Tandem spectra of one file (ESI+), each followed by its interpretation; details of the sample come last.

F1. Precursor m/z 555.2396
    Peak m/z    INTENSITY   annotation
     83.0087            2
    117.0733            3
    119.0820            2
    128.0554            2
    131.0854            6    C10H11+
    132.0882            2
    145.1017           10    C11H13+
    146.1028            2
    173.1326           29    C13H17+
    174.1340            8
    175.1329            2   C9H19O3+
    191.1423            3   C13H19O+
    233.1521            4
    250.9695            1
    254.1444            1
    272.1327            2
    313.1795            3
    315.1536            3
    373.1629            1 C19H26NaO6+
    373.2012            3  C22H29O5+
    375.1768            4 C19H28NaO6+
    376.1789            2
    435.1966           12 C21H32NaO8+
    435.2404            4
    436.2008            4
    493.2420            7 C24H38NaO9+ loss of CH2O3
    494.2579            2
    495.2188           19 C23H36NaO10+ loss of C2H4O2
    495.5414            2
    496.1831            2
    496.2160            3
    496.2743            2
    548.8203            2
    552.2554            4
    553.2632           29
    555.2410          100 C25H40NaO12+ (precursor)
Best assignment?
Ion formula probably C25H40NaO12+. Another ion of the same compound would help confirm this. RT 5.0 min.

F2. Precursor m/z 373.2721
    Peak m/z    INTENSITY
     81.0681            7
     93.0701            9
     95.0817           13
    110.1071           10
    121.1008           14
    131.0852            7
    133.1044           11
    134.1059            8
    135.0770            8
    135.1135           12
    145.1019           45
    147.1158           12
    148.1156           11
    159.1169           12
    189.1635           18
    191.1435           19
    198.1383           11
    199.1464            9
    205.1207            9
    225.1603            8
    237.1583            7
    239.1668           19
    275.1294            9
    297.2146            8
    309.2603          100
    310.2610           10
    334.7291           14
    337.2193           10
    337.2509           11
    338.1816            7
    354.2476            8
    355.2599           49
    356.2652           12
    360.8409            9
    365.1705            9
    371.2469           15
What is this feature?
Composition C24H37O3+; not identified further. A better scan would help confirm this. RT 5.1 min.

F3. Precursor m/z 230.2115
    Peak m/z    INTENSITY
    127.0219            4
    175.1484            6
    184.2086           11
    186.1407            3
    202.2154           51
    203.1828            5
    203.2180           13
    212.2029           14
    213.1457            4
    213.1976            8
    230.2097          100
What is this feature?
Composition C13H28NO2+; not identified further. A better scan would help confirm this. RT 5.1 min.

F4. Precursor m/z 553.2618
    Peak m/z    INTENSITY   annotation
     93.0689            3      C7H9+
     95.0888            3
    105.0688            4      C8H9+
    117.0683            3
    131.0841           23
    144.0921            7   C11H12+•
    145.1002            6    C11H13+
    172.1189            3
    173.1307           31
    174.1373            7
    175.0981            3
    213.1646            3    C16H21+
    215.1336            3
    231.1746            6   C16H23O+
    233.1529           11  C15H21O2+
    234.1603            4 C15H22O2+•
    255.1377            3  C17H19O2+
    293.1698            3 C15H26NaO4+
    294.1815            3
    305.1535            3
    313.1756           10 C18H26NaO3+
    335.8202            3
    373.1992            6 C20H30NaO5+
    414.2218            4
    431.2021            3 C22H32NaO7+
    433.2164           10 C22H34NaO7+
    435.2098            4
    473.2404           15
    474.2376            9
    491.2386            3
    493.2448           10 C26H37O9+ loss of H5NaO2
    494.2434            7
    495.2175           10 C23H36NaO10+ loss of C3H6O
    497.2411            4
    551.2498            8
    553.2603          100 C26H42NaO11+ (precursor)
What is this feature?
Ion C26H42NaO11+, likely [M+Na]+ of C26H42O11; structure open. RT 5.1 min.

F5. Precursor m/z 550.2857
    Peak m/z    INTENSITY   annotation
     79.0539            9      C6H7+
     85.0645            7     C5H9O+
    115.0528            6
    117.0709            8
    131.0851           23    C10H11+
    143.0771            4
    143.1110            5
    145.1011           24    C11H13+
    147.0453            4
    171.1167            5    C13H15+
    173.1322          100    C13H17+
    177.1122            5   C8H17O4+
    191.1408            5
    231.1721           15
    233.1511           41
    234.1484            7 C14H20NO2+
    351.2134            6
    354.1885            4 C18H28NO6+
    363.1871            5
    373.1977            5
    411.2318           11
    411.2673            7
    413.2164            9  C21H33O8+
    414.2201            5
    431.1942            5
    433.2203           15  C24H33O7+
    447.2754            5
    471.2555           18 C24H39O9+ loss of CH5NO3
    473.2343           48 C23H37O10+ loss of C2H7NO2
    474.2368            8
    475.2484            4
    492.2197            6
    493.2395            8
    515.0287            5
    547.3433            9
    550.2799            7 C25H44NO12+ (precursor)
Annotation?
Ion formula probably C25H44NO12+. A better scan would help confirm this. RT 5.1 min.

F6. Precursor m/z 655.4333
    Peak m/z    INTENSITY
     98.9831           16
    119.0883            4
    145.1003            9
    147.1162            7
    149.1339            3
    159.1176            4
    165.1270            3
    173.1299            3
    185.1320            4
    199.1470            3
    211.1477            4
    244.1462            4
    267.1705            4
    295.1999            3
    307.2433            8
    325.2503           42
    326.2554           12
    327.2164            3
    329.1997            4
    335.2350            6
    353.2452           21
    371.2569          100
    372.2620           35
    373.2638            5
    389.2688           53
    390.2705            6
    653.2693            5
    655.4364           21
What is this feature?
Fragments with one fitting formula: 147.1162 C11H15+, 145.1003 C11H13+. RT 5.1 min.

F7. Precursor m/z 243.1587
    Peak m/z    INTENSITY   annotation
     81.0684           22
     85.1024            3
    121.0981            5
    123.1158          100     C9H15+
    138.1352            5
    139.1086            3
    180.0760            3
    183.1358            5
    183.1821            3
    209.1601            4
    233.0840            3
Best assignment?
Ion C13H23O4+, likely [M+H]+ of C13H22O4; structure open. A better scan would help confirm this. RT 5.0 min.

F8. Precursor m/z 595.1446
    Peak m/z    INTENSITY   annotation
    133.0798            3
    149.0237           36    C8H5O3+
    176.1102            4
    193.0474          100
    194.0498            8
    212.0703            3
    237.0765           92  C12H13O5+
    238.0741           14
    243.1097            5
    245.2011            4
    260.0042            3
    297.0399            7   C16H9O6+
    299.1635            4
    305.1934            3
    317.1841            6
    323.8443            5
    341.0615            8
    342.0677            6
    355.2457            3
    359.0787           18
    385.0933           59  C20H17O8+
    386.0954           14
    387.0901            5 C16H19O11+
    429.1159           46  C22H21O9+
    430.1208           13
    467.3026            4
    474.7142            4
    475.2316            3
    533.1049            4 C28H21O11+ loss of C2H6O2
    558.4024            4
    563.1011            3
    574.3630            3
    577.1327           90 C30H25O12+ loss of H2O
    578.1395           31 C30H26O12+•
    579.1523            6
    593.3020            6
Which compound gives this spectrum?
Composition C30H27O13+; not identified further. RT 5.0 min.

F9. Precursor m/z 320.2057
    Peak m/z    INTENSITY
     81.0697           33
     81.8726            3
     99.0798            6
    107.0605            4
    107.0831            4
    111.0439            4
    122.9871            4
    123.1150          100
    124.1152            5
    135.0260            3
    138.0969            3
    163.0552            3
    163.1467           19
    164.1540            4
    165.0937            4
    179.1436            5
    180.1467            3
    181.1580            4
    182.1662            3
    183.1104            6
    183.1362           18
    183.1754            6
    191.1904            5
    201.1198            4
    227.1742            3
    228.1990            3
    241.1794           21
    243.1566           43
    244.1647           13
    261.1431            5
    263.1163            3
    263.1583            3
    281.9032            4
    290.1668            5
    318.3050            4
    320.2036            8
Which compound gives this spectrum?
Ion formula probably C15H30NO6+. A better scan would help confirm this. Much of the strong signal is not assigned to this ion. RT 5.0 min.

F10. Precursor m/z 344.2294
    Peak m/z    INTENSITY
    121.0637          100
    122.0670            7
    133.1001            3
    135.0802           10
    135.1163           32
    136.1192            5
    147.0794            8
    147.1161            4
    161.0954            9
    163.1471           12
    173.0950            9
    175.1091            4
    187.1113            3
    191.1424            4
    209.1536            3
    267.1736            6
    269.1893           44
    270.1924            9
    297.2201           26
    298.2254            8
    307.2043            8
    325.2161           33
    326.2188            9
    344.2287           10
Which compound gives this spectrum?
Fragments with one fitting formula: 163.1471 C12H19+, 135.1163 C10H15+. RT 5.0 min.

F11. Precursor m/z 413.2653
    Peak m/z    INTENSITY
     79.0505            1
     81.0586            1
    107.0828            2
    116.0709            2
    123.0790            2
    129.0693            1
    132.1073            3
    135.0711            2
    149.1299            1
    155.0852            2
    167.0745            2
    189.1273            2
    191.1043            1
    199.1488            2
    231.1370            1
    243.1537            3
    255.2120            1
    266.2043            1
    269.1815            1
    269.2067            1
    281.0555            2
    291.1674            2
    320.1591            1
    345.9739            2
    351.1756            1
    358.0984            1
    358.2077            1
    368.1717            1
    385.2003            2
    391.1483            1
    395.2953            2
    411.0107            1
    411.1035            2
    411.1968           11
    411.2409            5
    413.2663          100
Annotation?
Ion formula probably C24H38NaO4+. A better scan would help confirm this. RT 5.0 min.

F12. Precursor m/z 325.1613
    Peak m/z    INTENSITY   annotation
     81.0687            2      C6H9+
     93.0707            1      C7H9+
    116.9867            1
    123.1151           18
    125.0970            1
    139.1147            1
    147.0783            1
    159.0955            1
    163.1539            1
    173.1026            1
    177.1351            1
    183.1378            2  C11H19O2+
    186.2359            1
    206.1598            1
    207.0546            1
    214.7816            1
    243.1570            2
    263.1580            4
    265.1417           10 C13H22NaO4+ loss of C2H4O2
    266.1426            2
    279.8326            1
    293.1688            1
    300.1705            1
    307.2081            1
    310.1861            1
    315.8674            1
    323.1810           20
    325.1610          100 C15H26NaO6+ (precursor)
Annotation?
Ion formula probably C15H26NaO6+. A better scan would help confirm this. RT 5.0 min.

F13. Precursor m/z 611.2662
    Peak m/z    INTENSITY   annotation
     98.9835            3
    117.0627            3
    119.0890            6
    130.0718            5
    155.0104            4
    160.1205            3
    161.1326            2    C12H17+
    165.1214            3
    169.1005            5    C13H13+
    171.1164            4    C13H15+
    183.1167            3    C14H15+
    189.1330            3
    195.0033            4
    211.1310            3 C10H20NaO3+
    219.1372            3  C14H19O2+
    229.1582           10   C16H21O+
    230.1624            5
    237.1151            3
    239.1504            4
    252.1507            3
    283.1701            3  C19H23O2+
    317.1770            4
    371.1817            3 C20H28NaO5+
    412.7694            3
    430.1905            3
    431.2064           11
    432.2032            4
    444.6800            3
    491.2234           19
    492.2252            5
    493.2265            3
    551.2447           27 C26H40NaO11+ loss of C2H4O2
    552.2753            3
    553.2441            4
    609.2835            7
    611.2662          100 C28H44NaO13+ (precursor)
What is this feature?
Ion formula probably C28H44NaO13+. RT 5.0 min.

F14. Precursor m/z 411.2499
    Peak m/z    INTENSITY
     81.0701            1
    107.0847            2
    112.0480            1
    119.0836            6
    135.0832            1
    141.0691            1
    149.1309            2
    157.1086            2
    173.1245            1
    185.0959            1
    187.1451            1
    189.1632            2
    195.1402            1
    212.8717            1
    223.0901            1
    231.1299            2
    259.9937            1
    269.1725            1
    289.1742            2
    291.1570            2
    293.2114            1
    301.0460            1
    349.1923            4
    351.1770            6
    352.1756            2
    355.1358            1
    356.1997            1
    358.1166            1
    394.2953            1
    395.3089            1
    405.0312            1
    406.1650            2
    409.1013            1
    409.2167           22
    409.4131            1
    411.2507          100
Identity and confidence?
Ion formula probably C24H36NaO4+. A better scan would help confirm this. RT 5.1 min.

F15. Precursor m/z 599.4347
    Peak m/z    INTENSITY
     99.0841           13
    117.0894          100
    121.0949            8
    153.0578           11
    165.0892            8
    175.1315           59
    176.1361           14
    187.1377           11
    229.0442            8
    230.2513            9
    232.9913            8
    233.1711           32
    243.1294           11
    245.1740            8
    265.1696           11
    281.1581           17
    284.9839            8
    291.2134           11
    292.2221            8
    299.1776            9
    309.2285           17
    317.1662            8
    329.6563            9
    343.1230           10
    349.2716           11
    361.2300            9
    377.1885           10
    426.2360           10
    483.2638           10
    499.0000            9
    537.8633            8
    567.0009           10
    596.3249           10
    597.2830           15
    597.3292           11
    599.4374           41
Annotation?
Composition C30H63O11+; not identified further. Much of the strong signal is not assigned to this ion. RT 4.9 min.

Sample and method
Source: Homo sapiens
Instrument: maXis
Study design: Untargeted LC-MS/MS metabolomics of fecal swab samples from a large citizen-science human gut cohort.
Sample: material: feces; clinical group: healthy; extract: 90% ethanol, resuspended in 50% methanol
Title: AmericanGut3K dataset
Keywords: Fecal
Repository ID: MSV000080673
